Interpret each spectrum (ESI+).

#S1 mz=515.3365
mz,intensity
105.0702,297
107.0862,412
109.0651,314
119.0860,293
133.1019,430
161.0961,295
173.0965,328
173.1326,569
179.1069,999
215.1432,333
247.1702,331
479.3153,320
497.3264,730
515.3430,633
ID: Losses from the precursor: H2O to 497.3264, 2 H2O to 479.3153. Formula candidates: C31H47O6+, score 0.90. Under C31H47O6+: main product ions: 497.3264 C31H45O5+, 479.3153 C31H43O4+, 247.1702 C16H23O2+, 215.1432 C15H19O+, 179.1069 C11H15O2+, 173.1326 C13H17+, 173.0965 C12H13O+, 161.0961 C11H13O+, 119.0860 C9H11+, 109.0651 C7H9O+, 107.0862 C8H11+, 105.0702 C8H9+. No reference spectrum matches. tR 181 s.

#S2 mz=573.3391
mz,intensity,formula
53.0485,9,
67.0885,10,
67.9319,11,
98.9577,11,
195.0627,143,C8H12NaO4+
264.2600,15,
325.3220,12,
401.2660,115,C23H38NaO4+ loss of C8H12O4
573.3392,999,precursor
ID: Tentative composition C31H50NaO8+. tR 182 s.

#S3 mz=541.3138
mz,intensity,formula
83.0497,238,C5H7O+
97.0652,235,C6H9O+
105.0703,83,C8H9+
109.0649,80,C7H9O+
119.0857,94,C9H11+
133.1010,93,
139.0752,228,C8H11O2+
145.1009,88,C11H13+
147.1168,87,C11H15+
157.1012,75,C12H13+
159.1165,75,C12H15+
439.2821,126,C26H40NaO4+ loss of C4H6O3
523.3027,85,C30H44NaO6+ loss of H2O
541.3126,999,precursor
ID: Ion C30H46NaO7+, likely [M+Na]+ of C30H46O7; structure open. tR 182 s.

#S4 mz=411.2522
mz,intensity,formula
93.0702,114,C7H9+
107.0859,129,C8H11+
109.0651,186,C7H9O+
119.0857,153,C9H11+
131.0853,116,C10H11+
133.1008,135,
145.1011,152,C11H13+
157.1012,139,C12H13+
173.0957,118,C12H13O+
351.1951,218,C23H27O3+ loss of C3H8O
367.2261,147,
375.2299,146,
393.2414,488,
411.2522,999,precursor
ID: The ion is C26H35O4+. A better scan would help confirm this. tR 182 s.

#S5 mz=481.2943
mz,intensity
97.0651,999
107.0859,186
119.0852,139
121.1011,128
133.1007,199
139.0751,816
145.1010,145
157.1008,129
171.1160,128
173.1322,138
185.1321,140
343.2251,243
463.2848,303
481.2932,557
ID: Losses from the precursor: H2O to 463.2848. By mass alone: 145.1010 C11H13+, 121.1011 C9H13+, 119.0852 C9H11+, 107.0859 C8H11+, 97.0651 C6H9O+. Formula: undetermined. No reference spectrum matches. tR 183 s.

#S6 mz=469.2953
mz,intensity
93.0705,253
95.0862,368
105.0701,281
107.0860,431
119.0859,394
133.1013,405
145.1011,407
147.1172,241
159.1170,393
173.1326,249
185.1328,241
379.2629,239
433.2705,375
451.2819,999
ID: By mass alone: 173.1326 C13H17+, 159.1170 C12H15+, 147.1172 C11H15+, 145.1011 C11H13+, 119.0859 C9H11+, 107.0860 C8H11+, 105.0701 C8H9+, 95.0862 C7H11+, 93.0705 C7H9+. Formula: undetermined. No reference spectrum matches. tR 185 s.

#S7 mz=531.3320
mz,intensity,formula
107.0860,127,C8H11+
119.0859,169,C9H11+
131.0855,131,C10H11+
133.1013,185,
145.1018,168,C11H13+
161.0958,174,C11H13O+
173.0961,237,C12H13O+
173.1325,138,C13H17+
175.0757,128,C11H11O2+
421.2369,401,
463.2833,145,
481.2956,454,C30H41O5+ loss of CH6O2
513.3196,335,
531.3304,999,precursor
ID: Tentative composition C31H47O7+. tR 186 s.

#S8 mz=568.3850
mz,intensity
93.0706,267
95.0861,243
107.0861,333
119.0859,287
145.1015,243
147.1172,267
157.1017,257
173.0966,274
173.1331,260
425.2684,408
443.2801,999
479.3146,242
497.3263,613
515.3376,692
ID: By mass alone: 173.1331 C13H17+, 157.1017 C12H13+, 147.1172 C11H15+, 145.1015 C11H13+, 119.0859 C9H11+, 107.0861 C8H11+, 95.0861 C7H11+, 93.0706 C7H9+. Formula: undetermined. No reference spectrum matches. tR 192 s.

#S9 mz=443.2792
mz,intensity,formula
95.0863,229,C7H11+
105.0702,205,C8H9+
107.0861,312,C8H11+
119.0857,394,C9H11+
121.1014,237,C9H13+
133.1013,390,
145.1021,259,C11H13+
147.1165,243,C11H15+
157.1015,263,C12H13+
161.0963,211,C11H13O+
171.1167,216,C13H15+
407.2577,232,C27H35O3+ loss of 2 H2O
425.2678,461,
443.2791,999,precursor
ID: The ion is C27H39O5+. tR 193 s.

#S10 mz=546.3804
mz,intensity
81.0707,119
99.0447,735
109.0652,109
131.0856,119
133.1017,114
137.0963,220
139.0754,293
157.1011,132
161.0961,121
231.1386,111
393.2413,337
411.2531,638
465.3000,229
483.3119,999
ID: By mass alone: 157.1011 C12H13+, 131.0856 C10H11+, 109.0652 C7H9O+, 99.0447 C5H7O2+, 81.0707 C6H9+. Formula candidates: C32H52NO6+, score 0.43. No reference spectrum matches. tR 193 s.

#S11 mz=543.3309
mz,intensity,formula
83.0498,101,C5H7O+
99.0446,85,C5H7O2+
105.0705,39,C8H9+
119.0862,99,C9H11+
131.0858,92,C10H11+
145.1017,61,C11H13+
157.1017,78,C12H13+
185.1327,73,C14H17+
393.2421,37,C24H34NaO3+ loss of C6H14O4
447.2891,70,
465.3007,122,
511.3031,359,C29H44NaO6+ loss of CH4O
525.3176,143,
543.3300,999,precursor
ID: The ion is C30H48NaO7+. A better scan would help confirm this. tR 195 s.

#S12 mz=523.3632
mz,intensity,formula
93.0703,112,C7H9+
107.0855,129,C8H11+
133.1012,183,
145.1012,112,C11H13+
173.0960,122,C12H13O+
187.1481,150,C14H19+
191.1071,220,C12H15O2+
331.2627,156,
379.2635,181,
415.2840,158,
451.3198,137,
469.3274,202,
487.3409,762,
505.3519,999,C30H49O6+ loss of H2O
ID: Ion C30H51O7+, likely [M+H]+ of C30H50O7; structure open. tR 198 s.

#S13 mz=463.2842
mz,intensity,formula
131.0856,109,C10H11+
143.0857,110,C11H11+
145.1014,124,C11H13+
157.1016,104,C12H13+
169.1021,61,C13H13+
171.1165,115,C13H15+
183.1167,108,C14H15+
211.1486,63,C16H19+
325.2155,116,
391.2257,106,
403.2654,247,C28H35O2+ loss of C2H4O2
417.2773,112,
445.2735,348,C30H37O3+ loss of H2O
463.2839,999,precursor
ID: Tentative composition C30H39O4+. tR 199 s.

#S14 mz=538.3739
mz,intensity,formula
107.0858,225,C8H11+
119.0856,289,C9H11+
131.0857,246,C10H11+
133.1014,321,
145.1012,296,C11H13+
157.1012,167,C12H13+
161.0961,514,C11H13O+
173.0960,174,C12H13O+
175.1113,173,C12H15O+
335.1992,277,
395.2581,999,
413.2675,571,
467.3152,203,C30H43O4+ loss of H9NO3
485.3257,230,C30H45O5+ loss of 2 H2O + NH3
ID: Ion C30H52NO7+, likely [M+NH4]+ of C30H48O7; structure open. tR 199 s.

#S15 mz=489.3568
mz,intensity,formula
107.0859,194,C8H11+
119.0853,153,C9H11+
121.1014,288,C9H13+
133.1013,214,
135.1170,196,C10H15+
145.1015,171,C11H13+
159.1166,173,C12H15+
363.2683,160,
381.2788,449,
399.2891,405,C26H39O3+ loss of C4H10O2
431.3170,169,C27H43O4+ loss of C3H6O
453.3401,183,
471.3489,293,C30H47O4+ loss of H2O
489.3586,999,precursor
ID: The ion is C30H49O5+. tR 199 s.

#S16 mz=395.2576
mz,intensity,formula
81.0340,89,C5H5O+
95.0859,95,C7H11+
107.0859,118,C8H11+
119.0856,139,C9H11+
131.0855,105,C10H11+
133.1010,110,
143.0852,92,C11H11+
145.1005,93,
161.0959,160,C11H13O+
171.1166,90,C13H15+
173.0958,147,C12H13O+
335.1996,109,
377.2463,173,
395.2572,999,precursor
ID: The ion is C26H35O3+. tR 200 s.

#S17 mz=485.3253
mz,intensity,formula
93.0704,462,C7H9+
95.0863,510,C7H11+
105.0704,407,C8H9+
107.0860,612,C8H11+
119.0858,577,C9H11+
133.1013,756,
145.1013,773,C11H13+
157.1020,513,C12H13+
159.1172,427,C12H15+
173.1325,480,C13H17+
185.1331,430,C14H17+
395.2571,525,
467.3148,692,
485.3255,999,precursor
ID: Tentative composition C30H45O5+. tR 200 s.

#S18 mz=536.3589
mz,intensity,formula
97.0654,166,C6H9O+
99.0446,320,C5H7O2+
107.0862,182,C8H11+
159.1170,165,C12H15+
173.0967,221,C12H13O+
231.1390,165,C15H19O2+
233.1536,162,C15H21O2+
407.2579,220,C27H35O3+ loss of C3H15NO4
423.2544,175,C27H35O4+ loss of C3H15NO3
425.2696,279,C27H37O4+ loss of C3H13NO3
443.2791,999,C27H39O5+ loss of C3H11NO2
461.2908,192,C27H41O6+ loss of C3H9NO
465.3005,378,C30H41O4+ loss of H9NO3
483.3102,558,C30H43O5+ loss of 2 H2O + NH3
ID: Tentative composition C30H50NO7+. tR 200 s.

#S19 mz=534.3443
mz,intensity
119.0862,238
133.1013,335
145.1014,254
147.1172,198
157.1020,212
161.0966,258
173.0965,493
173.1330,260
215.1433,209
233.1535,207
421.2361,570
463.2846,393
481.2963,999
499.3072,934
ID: Losses from the precursor: H2O + NH3 to 499.3072. By mass alone: 173.1330 C13H17+, 157.1020 C12H13+, 147.1172 C11H15+, 145.1014 C11H13+, 119.0862 C9H11+. Formula: undetermined. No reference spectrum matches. tR 201 s.

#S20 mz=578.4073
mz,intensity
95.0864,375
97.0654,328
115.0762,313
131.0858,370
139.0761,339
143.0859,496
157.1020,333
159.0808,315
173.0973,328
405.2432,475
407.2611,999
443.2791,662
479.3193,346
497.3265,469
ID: By mass alone: 157.1020 C12H13+, 143.0859 C11H11+, 139.0761 C8H11O2+, 131.0858 C10H11+, 115.0762 C6H11O2+, 97.0654 C6H9O+, 95.0864 C7H11+. Formula: undetermined. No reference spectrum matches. tR 203 s.

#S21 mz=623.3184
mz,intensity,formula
86.9127,9,
186.9328,8,
239.8662,8,
332.8275,8,
391.6722,9,
407.0148,11,
441.2790,9,
453.3177,9,C33H41O+ loss of CH7NaO8
459.2852,34,
503.2794,63,
519.3088,117,C31H44NaO5+ loss of C3H4O4
555.3286,35,
563.2976,117,C32H44NaO7+ loss of C2H4O2
623.3188,999,precursor
ID: Tentative composition C34H48NaO9+. tR 204 s.
Candidates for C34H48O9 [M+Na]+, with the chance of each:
- CC(=O)OC1CC2C(=CCC3C2(C)C(=O)CC2(C)C(C(C)(O)C(=O)C=CC(C)(C)O)C(OC(C)=O)CC32C)C(C)(C)C1=O: 0.12
- Fabacein, CC(=O)OC1CC2(C)C3CC=C4C(CC(O)C(=O)C4(C)C)C3(C)C(=O)CC2(C)C1C(C)(O)C(=O)C=CC(C)(C)OC(C)=O: 0.08
- CC(=O)OC1CC2C(=CCC3C2(C)C(=O)CC2(C)C(C(C)(O)C(=O)C=CC(C)(C)OC(C)=O)C(O)CC32C)C(C)(C)C1=O: 0.03
- not listed: 0.77

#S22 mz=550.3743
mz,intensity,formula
81.0341,248,C5H5O+
97.0654,237,C6H9O+
121.1013,233,C9H13+
145.1009,219,C11H13+
159.0804,209,C11H11O+
173.0960,260,C12H13O+
333.1851,312,
405.2420,293,
407.2584,999,
425.2685,362,
443.2799,828,
479.3156,315,C31H43O4+ loss of H9NO3
497.3286,412,C31H45O5+ loss of 2 H2O + NH3
515.3348,366,
ID: Tentative composition C31H52NO7+. tR 206 s.

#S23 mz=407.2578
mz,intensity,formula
81.0342,515,C5H5O+
143.0857,138,C11H11+
157.1022,192,C12H13+
183.1166,144,C14H15+
197.1331,130,C15H17+
207.1169,114,C16H15+
209.1323,155,C16H17+ loss of C11H18O3
251.1421,150,
259.1693,194,C17H23O2+ loss of C10H12O
291.1737,123,
325.2153,213,
333.1841,374,
375.2305,136,
407.2574,999,precursor
ID: Tentative composition C27H35O3+. May be an in-source fragment. tR 206 s.

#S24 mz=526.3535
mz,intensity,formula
55.0552,51,C4H7+
58.0662,246,C3H8N+
83.0501,534,C5H7O+
100.0764,84,C5H10NO+
107.0860,42,C8H11+
133.1016,65,
142.0866,42,C7H12NO2+
145.1014,45,C11H13+
147.1169,23,C11H15+
351.2326,23,C24H31O2+ loss of C8H17NO3
449.3062,43,C30H41O3+ loss of C2H7NO2
467.3162,106,C30H43O4+ loss of C2H5NO
526.3560,999,precursor
ID: Tentative composition C32H48NO5+. tR 208 s.

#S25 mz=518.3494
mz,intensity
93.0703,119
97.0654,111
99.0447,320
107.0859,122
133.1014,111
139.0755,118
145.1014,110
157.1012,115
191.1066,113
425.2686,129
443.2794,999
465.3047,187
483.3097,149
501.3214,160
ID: By mass alone: 157.1012 C12H13+, 145.1014 C11H13+, 107.0859 C8H11+, 99.0447 C5H7O2+, 97.0654 C6H9O+, 93.0703 C7H9+. Formula candidates: C30H48NO6+, score 0.44. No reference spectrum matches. tR 213 s.

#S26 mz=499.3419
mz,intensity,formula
107.0859,438,C8H11+
119.0858,709,C9H11+
131.0856,473,C10H11+
133.1013,761,
145.1012,681,C11H13+
147.1171,458,C11H15+
157.1014,430,C12H13+
159.1170,465,C12H15+
161.0960,425,C11H13O+
173.0963,529,C12H13O+
173.1325,607,C13H17+
421.2354,601,
463.2833,778,
481.2929,999,
ID: The ion is C31H47O5+. tR 217 s.

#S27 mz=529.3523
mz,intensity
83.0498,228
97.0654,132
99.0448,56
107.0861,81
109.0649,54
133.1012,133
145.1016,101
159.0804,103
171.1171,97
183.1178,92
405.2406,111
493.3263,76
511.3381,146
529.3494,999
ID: By mass alone: 171.1171 C13H15+, 145.1016 C11H13+, 107.0861 C8H11+, 99.0448 C5H7O2+, 97.0654 C6H9O+, 83.0498 C5H7O+. Formula: undetermined. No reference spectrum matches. tR 218 s.

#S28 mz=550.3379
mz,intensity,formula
83.0498,697,C5H7O+
119.0856,169,C9H11+
133.1011,221,
137.0600,233,C8H9O2+
161.0960,96,C11H13O+
163.0753,189,C10H11O2+
173.0967,272,C12H13O+
233.1539,95,C15H21O2+
403.2258,355,
445.2740,318,
463.2838,618,
481.2924,165,
497.2894,492,C30H41O6+ loss of 2 H2O + NH3
515.3005,999,C30H43O7+ loss of H2O + NH3
ID: Tentative composition C30H48NO8+. tR 219 s.

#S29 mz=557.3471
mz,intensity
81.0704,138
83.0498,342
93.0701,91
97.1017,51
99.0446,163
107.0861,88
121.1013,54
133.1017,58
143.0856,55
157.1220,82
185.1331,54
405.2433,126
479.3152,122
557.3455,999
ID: By mass alone: 143.0856 C11H11+, 121.1013 C9H13+, 107.0861 C8H11+, 99.0446 C5H7O2+, 97.1017 C7H13+, 93.0701 C7H9+, 83.0498 C5H7O+, 81.0704 C6H9+. Formula: undetermined. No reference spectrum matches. tR 222 s.

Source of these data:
Organism or sample type: Aglaia simplicifolia
Instrument: Q Exactive
Preparation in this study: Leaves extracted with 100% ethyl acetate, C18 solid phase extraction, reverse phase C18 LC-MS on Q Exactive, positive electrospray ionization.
Sample: extract: ethyl acetate (100%); material: leaves; method: Q Exactive, reverse phase C18, ESI positive
Dataset: sdiv ecometabolomics toydataset
